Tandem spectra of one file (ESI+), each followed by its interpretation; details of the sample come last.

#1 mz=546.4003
89.0598 (100), 133.0859 (79), 121.0648 (39, C8H9O+), 291.2319 (37, C19H31O2+), 165.0910 (28, C10H13O2+), 247.2058 (26, C17H27O+), 403.2325 (25, C20H35O8+), 529.3734 (23, C29H53O8+), 177.1122 (22), 85.1013 (20, C6H13+)
Annotation: Tentatively CCCCCCCCCc1ccc(OCCOCCOCCOCCOCCOCCOCCO)cc1 or a related isomer (C29H52O8, [M+NH4]+). Class: Benzene and substituted derivatives. (p = 0.52). tR 5.6 min.
Ranked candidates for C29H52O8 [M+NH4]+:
  CCCCCCCCCc1ccc(OCCOCCOCCOCCOCCOCCOCCO)cc1: 22%
  CCCCCCC(C)(C)c1ccc(OCCOCCOCCOCCOCCOCCOCCO)cc1: 18%
  not listed: 60%

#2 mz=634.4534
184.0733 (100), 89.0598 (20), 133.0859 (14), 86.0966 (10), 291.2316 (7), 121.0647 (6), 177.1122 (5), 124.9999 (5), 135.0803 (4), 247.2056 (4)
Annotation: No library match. Formula: undetermined. Fragments with one fitting formula: 133.0859 C6H13O3+, 121.0647 C8H9O+, 89.0598 C4H9O2+, 86.0966 C5H12N+. Commonly read as 89.0598 (polyethylene glycol unit), though other structures fit. tR 5.6 min.

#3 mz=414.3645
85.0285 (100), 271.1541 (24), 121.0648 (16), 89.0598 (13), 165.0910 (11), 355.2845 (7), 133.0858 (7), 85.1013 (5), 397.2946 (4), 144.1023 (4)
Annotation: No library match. Formula: undetermined. Fragments with one fitting formula: 133.0858 C6H13O3+, 121.0648 C8H9O+, 89.0598 C4H9O2+, 85.1013 C6H13+, 85.0285 C4H5O2+. tR 5.7 min.

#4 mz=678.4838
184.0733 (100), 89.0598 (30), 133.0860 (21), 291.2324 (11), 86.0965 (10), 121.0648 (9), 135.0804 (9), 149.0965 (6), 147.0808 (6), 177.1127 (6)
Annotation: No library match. Formula: undetermined. Fragments with one fitting formula: 149.0965 C10H13O+, 135.0804 C9H11O+, 133.0860 C6H13O3+, 121.0648 C8H9O+, 89.0598 C4H9O2+, 86.0965 C5H12N+. Commonly read as 133.0860 (polyethylene glycol unit), 89.0598 (polyethylene glycol unit), though other structures fit. tR 5.7 min.

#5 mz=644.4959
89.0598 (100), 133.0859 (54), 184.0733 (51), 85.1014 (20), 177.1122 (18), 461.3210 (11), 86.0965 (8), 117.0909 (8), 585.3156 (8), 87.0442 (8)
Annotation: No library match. Formula: undetermined. Fragments with one fitting formula: 133.0859 C6H13O3+, 117.0909 C6H13O2+, 89.0598 C4H9O2+, 87.0442 C4H7O2+, 86.0965 C5H12N+, 85.1014 C6H13+. Commonly read as 133.0859 (polyethylene glycol unit), 89.0598 (polyethylene glycol unit), though other structures fit. tR 5.7 min.

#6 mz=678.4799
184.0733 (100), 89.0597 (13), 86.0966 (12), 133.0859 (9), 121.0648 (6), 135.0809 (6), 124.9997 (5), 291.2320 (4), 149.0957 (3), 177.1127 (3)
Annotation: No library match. Formula: undetermined. Fragments with one fitting formula: 135.0809 C9H11O+, 133.0859 C6H13O3+, 121.0648 C8H9O+, 89.0597 C4H9O2+, 86.0966 C5H12N+. tR 5.7 min.

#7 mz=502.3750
89.0598 (100), 133.0860 (65), 121.0648 (57, C8H9O+), 359.2067 (47, C18H31O7+), 165.0911 (42, C10H13O2+), 291.2320 (36), 85.0286 (35, C4H5O2+), 485.3471 (25, C27H49O7+), 247.2057 (21, C17H27O+), 85.1013 (16, C6H13+)
Annotation: Tentatively CCCCCCCCCc1ccc(OCCOCCOCCOCCOCCOCCO)cc1 or a related isomer (C27H48O7, [M+NH4]+). Class: Benzene and substituted derivatives. (p = 0.51). tR 5.7 min.
Ranked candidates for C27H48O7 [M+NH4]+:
  CCCCCCC(C)(C)c1ccc(OCCOCCOCCOCCOCCOCCO)cc1: 21%
  CCCCCCCCCc1ccc(OCCOCCOCCOCCOCCOCCO)cc1: 14%
  not listed: 65%

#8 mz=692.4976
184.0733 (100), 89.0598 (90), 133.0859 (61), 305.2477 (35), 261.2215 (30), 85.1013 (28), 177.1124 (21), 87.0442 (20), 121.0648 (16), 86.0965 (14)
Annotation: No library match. Formula: undetermined. Fragments with one fitting formula: 133.0859 C6H13O3+, 121.0648 C8H9O+, 89.0598 C4H9O2+, 87.0442 C4H7O2+, 86.0965 C5H12N+, 85.1013 C6H13+. Commonly read as 133.0859 (polyethylene glycol unit), 89.0598 (polyethylene glycol unit), though other structures fit. tR 5.7 min.

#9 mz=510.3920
104.1070 (100, C5H14NO+), 510.3919 (25, C26H57NO6P+ precursor), 184.0733 (14), 86.0965 (11, C5H12N+), 124.9999 (5, C2H6O4P+)
Annotation: Likely the lipid LPC O-18:0 (C26H56NO6P, [M+H]+). (p = 0.76). tR 5.7 min.

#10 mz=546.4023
89.0598 (100), 133.0861 (76), 291.2319 (48, C19H31O2+), 121.0647 (38, C8H9O+), 149.0960 (27, C10H13O+), 177.1122 (24), 247.2047 (22, C17H27O+), 135.0804 (21, C9H11O+), 147.0804 (20, C10H11O+), 529.3726 (17, C29H53O8+)
Annotation: Tentatively CCCCCCCCCc1ccc(OCCOCCOCCOCCOCCOCCOCCO)cc1 or a related isomer (C29H52O8, [M+NH4]+). Class: Benzene and substituted derivatives. (p = 0.52). tR 5.7 min.
Ranked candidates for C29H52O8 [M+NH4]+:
  CCCCCCCCCc1ccc(OCCOCCOCCOCCOCCOCCOCCO)cc1: 22%
  CCCCCCC(C)(C)c1ccc(OCCOCCOCCOCCOCCOCCOCCO)cc1: 18%
  not listed: 60%

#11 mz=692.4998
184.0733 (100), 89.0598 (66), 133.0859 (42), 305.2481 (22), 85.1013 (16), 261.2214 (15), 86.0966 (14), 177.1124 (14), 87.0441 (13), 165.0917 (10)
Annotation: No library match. Formula: undetermined. Fragments with one fitting formula: 133.0859 C6H13O3+, 89.0598 C4H9O2+, 87.0441 C4H7O2+, 86.0966 C5H12N+, 85.1013 C6H13+. Commonly read as 133.0859 (polyethylene glycol unit), 89.0598 (polyethylene glycol unit), though other structures fit. tR 5.8 min.

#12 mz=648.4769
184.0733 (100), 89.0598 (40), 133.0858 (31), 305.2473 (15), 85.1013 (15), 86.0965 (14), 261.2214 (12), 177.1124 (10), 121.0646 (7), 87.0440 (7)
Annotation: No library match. Formula: undetermined. Fragments with one fitting formula: 133.0858 C6H13O3+, 121.0646 C8H9O+, 89.0598 C4H9O2+, 87.0440 C4H7O2+, 86.0965 C5H12N+, 85.1013 C6H13+. Commonly read as 133.0858 (polyethylene glycol unit), 89.0598 (polyethylene glycol unit), though other structures fit. tR 5.8 min.

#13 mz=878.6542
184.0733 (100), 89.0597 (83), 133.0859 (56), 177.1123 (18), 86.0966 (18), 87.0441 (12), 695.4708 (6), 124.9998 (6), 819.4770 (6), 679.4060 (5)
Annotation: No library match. Formula: undetermined. Fragments with one fitting formula: 133.0859 C6H13O3+, 89.0597 C4H9O2+, 87.0441 C4H7O2+, 86.0966 C5H12N+. Commonly read as 133.0859 (polyethylene glycol unit), 89.0597 (polyethylene glycol unit), though other structures fit. tR 5.8 min.

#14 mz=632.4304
184.0732 (100), 86.0966 (11, C5H12N+), 632.4291 (11, C33H63NO8P+ precursor), 124.9997 (6, C2H6O4P+), 104.1070 (2), 270.3152 (2)
Annotation: Tentative composition C33H63NO8P+. Another ion of the same compound would help confirm this. (p = 0.68). tR 5.9 min.

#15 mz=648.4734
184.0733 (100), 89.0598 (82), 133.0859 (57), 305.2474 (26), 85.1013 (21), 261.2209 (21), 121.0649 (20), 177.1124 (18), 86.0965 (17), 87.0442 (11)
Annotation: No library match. Formula: undetermined. Fragments with one fitting formula: 133.0859 C6H13O3+, 121.0649 C8H9O+, 89.0598 C4H9O2+, 87.0442 C4H7O2+, 86.0965 C5H12N+, 85.1013 C6H13+. Commonly read as 133.0859 (polyethylene glycol unit), 89.0598 (polyethylene glycol unit), though other structures fit. tR 5.9 min.

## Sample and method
Species: Tunicata
Acquired on: 6545 Q-TOF LC/MS
Preparation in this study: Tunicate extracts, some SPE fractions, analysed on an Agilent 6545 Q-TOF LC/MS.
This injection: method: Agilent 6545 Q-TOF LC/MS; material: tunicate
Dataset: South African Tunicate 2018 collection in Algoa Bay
